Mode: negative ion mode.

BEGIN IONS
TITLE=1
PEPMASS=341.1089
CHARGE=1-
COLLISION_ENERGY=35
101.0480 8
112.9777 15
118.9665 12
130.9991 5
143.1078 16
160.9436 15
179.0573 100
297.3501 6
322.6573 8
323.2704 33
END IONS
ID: Precursor loses C6H10O5 to 179.0573. No formula scored well. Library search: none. RT = 76.8 min

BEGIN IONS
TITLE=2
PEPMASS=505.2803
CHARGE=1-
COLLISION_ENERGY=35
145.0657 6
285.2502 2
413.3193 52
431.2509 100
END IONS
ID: Best ion formula, uncertain: C28H41O8-. A better scan would help confirm this. Much of the strong signal is not assigned to this ion. RT = 77.5 min

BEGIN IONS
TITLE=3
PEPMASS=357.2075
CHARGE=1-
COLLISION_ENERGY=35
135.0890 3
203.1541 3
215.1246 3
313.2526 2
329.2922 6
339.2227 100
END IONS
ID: Best ion formula, uncertain: C22H29O4-. A better scan would help confirm this. Much of the strong signal is not assigned to this ion. RT = 78.8 min

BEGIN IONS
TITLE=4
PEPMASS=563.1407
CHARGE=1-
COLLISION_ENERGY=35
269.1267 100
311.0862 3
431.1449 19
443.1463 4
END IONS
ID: Composition C26H27O14-; not identified further. A better scan would help confirm this. RT = 78.0 min

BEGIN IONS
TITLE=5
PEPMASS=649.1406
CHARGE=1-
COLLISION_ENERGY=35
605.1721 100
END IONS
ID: Best ion formula, uncertain: C29H29O17-. A better scan would help confirm this. Much of the strong signal is not assigned to this ion. RT = 74.9 min

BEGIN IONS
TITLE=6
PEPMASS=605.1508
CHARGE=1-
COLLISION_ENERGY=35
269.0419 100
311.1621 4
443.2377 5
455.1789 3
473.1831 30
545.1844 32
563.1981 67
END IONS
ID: Composition C28H29O15-; not identified further. RT = 78.5 min

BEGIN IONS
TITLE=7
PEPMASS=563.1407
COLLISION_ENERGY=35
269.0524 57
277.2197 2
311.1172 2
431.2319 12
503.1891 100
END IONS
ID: Best ion formula, uncertain: C26H27O14-. A better scan would help confirm this. Much of the strong signal is not assigned to this ion. The spectrum may be mixed. RT = 75.4 min

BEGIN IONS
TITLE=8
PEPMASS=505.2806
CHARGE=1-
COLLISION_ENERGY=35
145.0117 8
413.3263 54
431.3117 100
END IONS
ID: Best ion formula, uncertain: C28H41O8-. A better scan would help confirm this. Much of the strong signal is not assigned to this ion. RT = 77.1 min

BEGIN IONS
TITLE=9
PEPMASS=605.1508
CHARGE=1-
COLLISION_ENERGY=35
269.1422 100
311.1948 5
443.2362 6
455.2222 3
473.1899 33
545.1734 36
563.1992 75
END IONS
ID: Best ion formula, uncertain: C28H29O15-. A better scan would help confirm this. Much of the strong signal is not assigned to this ion. RT = 75.3 min

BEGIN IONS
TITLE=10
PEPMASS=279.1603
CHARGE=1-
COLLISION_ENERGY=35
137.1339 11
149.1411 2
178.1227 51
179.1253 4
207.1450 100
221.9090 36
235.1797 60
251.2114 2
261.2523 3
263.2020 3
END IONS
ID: Best ion formula, uncertain: C16H23O4-. A better scan would help confirm this. Much of the strong signal is not assigned to this ion. RT = 77.6 min

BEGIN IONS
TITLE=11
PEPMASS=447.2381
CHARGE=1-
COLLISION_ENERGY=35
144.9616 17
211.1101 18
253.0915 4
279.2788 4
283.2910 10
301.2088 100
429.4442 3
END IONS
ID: Best ion formula, uncertain: C25H35O7-. Much of the strong signal is not assigned to this ion. RT = 76.1 min

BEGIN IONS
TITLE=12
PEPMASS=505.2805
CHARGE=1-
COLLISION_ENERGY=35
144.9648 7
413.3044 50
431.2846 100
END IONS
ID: Best ion formula, uncertain: C28H41O8-. A better scan would help confirm this. Much of the strong signal is not assigned to this ion. RT = 78.0 min

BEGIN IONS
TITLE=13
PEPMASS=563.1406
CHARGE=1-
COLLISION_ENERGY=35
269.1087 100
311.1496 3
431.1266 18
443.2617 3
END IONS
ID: Composition C26H27O14-; not identified further. A better scan would help confirm this. Much of the strong signal is not assigned to this ion. RT = 79.0 min

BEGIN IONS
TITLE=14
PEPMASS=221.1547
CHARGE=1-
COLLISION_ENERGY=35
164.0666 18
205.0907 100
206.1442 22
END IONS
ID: Best ion formula, uncertain: C14H21O2-. A better scan would help confirm this. Much of the strong signal is not assigned to this ion. RT = 74.4 min

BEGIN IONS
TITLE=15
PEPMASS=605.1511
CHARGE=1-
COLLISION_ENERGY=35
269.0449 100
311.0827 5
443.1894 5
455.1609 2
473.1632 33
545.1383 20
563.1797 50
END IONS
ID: Best ion formula, uncertain: C28H29O15-. Much of the strong signal is not assigned to this ion. RT = 76.4 min

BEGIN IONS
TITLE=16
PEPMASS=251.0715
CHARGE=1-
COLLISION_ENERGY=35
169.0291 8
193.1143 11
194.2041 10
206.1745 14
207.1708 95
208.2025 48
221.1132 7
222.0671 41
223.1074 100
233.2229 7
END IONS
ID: Best ion formula, uncertain: C16H11O3-. A better scan would help confirm this. RT = 75.0 min

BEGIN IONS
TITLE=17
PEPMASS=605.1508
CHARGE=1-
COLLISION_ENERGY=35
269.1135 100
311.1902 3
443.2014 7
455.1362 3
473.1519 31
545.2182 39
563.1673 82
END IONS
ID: Best ion formula, uncertain: C28H29O15-. A better scan would help confirm this. Much of the strong signal is not assigned to this ion. RT = 78.1 min

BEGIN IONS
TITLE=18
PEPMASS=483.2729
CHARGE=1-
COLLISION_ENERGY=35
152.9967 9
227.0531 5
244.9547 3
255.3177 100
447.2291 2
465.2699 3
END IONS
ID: Best ion formula, uncertain: C22H44O9P-. A better scan would help confirm this. Much of the strong signal is not assigned to this ion. RT = 78.8 min

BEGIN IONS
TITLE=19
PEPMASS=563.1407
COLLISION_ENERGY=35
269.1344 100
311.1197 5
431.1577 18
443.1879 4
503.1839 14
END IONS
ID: Best ion formula, uncertain: C26H27O14-. A better scan would help confirm this. RT = 75.7 min.
Chance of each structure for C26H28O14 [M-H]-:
- Apiin, O=c1cc(-c2ccc(O)cc2)oc2cc(OC3OC(CO)C(O)C(O)C3OC3OCC(O)(CO)C3O)cc(O)c12 0.21
- none of these 0.79
Peak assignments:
- 269.1344 = C21H17-

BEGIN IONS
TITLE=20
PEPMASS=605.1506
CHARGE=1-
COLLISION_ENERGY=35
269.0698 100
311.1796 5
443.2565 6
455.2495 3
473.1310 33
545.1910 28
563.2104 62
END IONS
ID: Best ion formula, uncertain: C28H29O15-. A better scan would help confirm this. Much of the strong signal is not assigned to this ion. RT = 76.8 min

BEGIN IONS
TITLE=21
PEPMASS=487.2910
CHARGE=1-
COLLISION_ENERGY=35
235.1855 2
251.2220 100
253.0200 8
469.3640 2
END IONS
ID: Best ion formula, uncertain: C25H43O9-. A better scan would help confirm this. Much of the strong signal is not assigned to this ion. RT = 78.0 min

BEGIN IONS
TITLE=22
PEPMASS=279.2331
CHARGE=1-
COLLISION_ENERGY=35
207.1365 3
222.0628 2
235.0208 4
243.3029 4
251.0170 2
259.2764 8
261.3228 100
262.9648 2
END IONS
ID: Best ion formula, uncertain: C18H31O2-. Much of the strong signal is not assigned to this ion. RT = 78.3 min

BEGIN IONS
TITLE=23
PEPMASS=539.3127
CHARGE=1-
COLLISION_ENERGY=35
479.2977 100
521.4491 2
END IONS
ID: Best ion formula, uncertain: C31H43N2O6-. A better scan would help confirm this. Much of the strong signal is not assigned to this ion. RT = 78.5 min

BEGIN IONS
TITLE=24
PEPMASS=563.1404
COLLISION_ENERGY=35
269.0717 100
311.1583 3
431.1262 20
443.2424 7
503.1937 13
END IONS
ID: Composition C26H27O14-; not identified further. A better scan would help confirm this. Much of the strong signal is not assigned to this ion. RT = 77.3 min

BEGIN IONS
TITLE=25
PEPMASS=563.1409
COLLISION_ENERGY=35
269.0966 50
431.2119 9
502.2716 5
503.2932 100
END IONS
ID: Best ion formula, uncertain: C26H27O14-. Much of the strong signal is not assigned to this ion. The spectrum may be mixed. RT = 76.5 min

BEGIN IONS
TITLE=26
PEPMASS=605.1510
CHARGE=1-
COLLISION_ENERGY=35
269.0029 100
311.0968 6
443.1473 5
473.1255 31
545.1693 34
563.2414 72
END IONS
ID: Best ion formula, uncertain: C28H29O15-. A better scan would help confirm this. Much of the strong signal is not assigned to this ion. RT = 77.2 min

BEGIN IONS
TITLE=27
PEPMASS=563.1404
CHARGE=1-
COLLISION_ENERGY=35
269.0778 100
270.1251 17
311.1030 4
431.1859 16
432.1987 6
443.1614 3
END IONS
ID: Best ion formula, uncertain: C26H27O14-. A better scan would help confirm this. Much of the strong signal is not assigned to this ion. RT = 74.6 min

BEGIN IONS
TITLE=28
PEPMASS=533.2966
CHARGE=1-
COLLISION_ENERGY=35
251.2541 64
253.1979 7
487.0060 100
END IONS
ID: Composition C26H45O11-; not identified further. Another ion of the same compound would help confirm this. Much of the strong signal is not assigned to this ion. RT = 77.8 min

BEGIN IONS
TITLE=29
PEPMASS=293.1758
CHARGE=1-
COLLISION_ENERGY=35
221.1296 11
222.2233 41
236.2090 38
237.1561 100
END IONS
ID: Best ion formula, uncertain: C17H25O4-. A better scan would help confirm this. Much of the strong signal is not assigned to this ion. RT = 74.4 min

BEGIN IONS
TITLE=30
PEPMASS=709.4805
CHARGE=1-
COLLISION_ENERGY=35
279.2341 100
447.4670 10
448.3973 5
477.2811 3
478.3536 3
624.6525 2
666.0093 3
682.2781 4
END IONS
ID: [M-H]- of C40H71O8P; probably CCCCCC=CCC=CCCCCCCCC(=O)OCC(COP(=O)(O)OC)OC(=O)CCCCCCCC=CCC=CCCCCC or a near isomer. RT = 78.8 min.
Chance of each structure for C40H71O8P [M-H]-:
- CCCCC=CCC=CCCCCCCCC(=O)OCC(COP(=O)(O)OCC)OC(=O)CCCCCCCC=CCC=CCCCCC 0.11
- CCCCCC=CCC=CCCCCCCCC(=O)OCC(COP(=O)(O)OC)OC(=O)CCCCCCCC=CCC=CCCCCC 0.06
- CCCC=CCC=CCCCCCCCC(=O)OCC(COP(=O)(O)OCCC)OC(=O)CCCCCCCC=CCC=CCCCCC 0.04
- none of these 0.79
Peak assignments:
- 279.2341 = C18H31O2-

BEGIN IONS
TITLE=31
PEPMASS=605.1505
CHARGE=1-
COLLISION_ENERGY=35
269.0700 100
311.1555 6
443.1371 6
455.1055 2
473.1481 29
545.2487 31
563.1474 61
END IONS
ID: Best ion formula, uncertain: C28H29O15-. A better scan would help confirm this. Much of the strong signal is not assigned to this ion. RT = 74.6 min

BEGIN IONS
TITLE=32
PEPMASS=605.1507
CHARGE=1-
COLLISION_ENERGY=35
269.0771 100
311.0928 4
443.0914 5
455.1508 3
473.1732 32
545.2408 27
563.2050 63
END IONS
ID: Best ion formula, uncertain: C28H29O15-. A better scan would help confirm this. Much of the strong signal is not assigned to this ion. RT = 77.7 min

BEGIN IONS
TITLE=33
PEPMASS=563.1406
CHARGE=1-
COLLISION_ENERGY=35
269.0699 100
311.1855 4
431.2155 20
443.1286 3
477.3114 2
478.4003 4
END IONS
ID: Composition C26H27O14-; not identified further. A better scan would help confirm this. Much of the strong signal is not assigned to this ion. RT = 78.4 min

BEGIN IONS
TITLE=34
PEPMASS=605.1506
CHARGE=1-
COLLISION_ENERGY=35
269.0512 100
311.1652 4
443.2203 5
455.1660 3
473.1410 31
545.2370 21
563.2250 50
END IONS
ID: Composition C28H29O15-; not identified further. A better scan would help confirm this. RT = 74.9 min

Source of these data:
Listed for the study as a whole: Petroselinum crispum, blank sample
Instrument: LTQ-FT (Thermo Fisher Scientific)
Sample metadata: cultivar: Paramount; organism: Petroselinum crispum; tissue: shoot; treatment: greenhouse grown, 15N labeled
Study: LC-MS analysis of parsley
Accession: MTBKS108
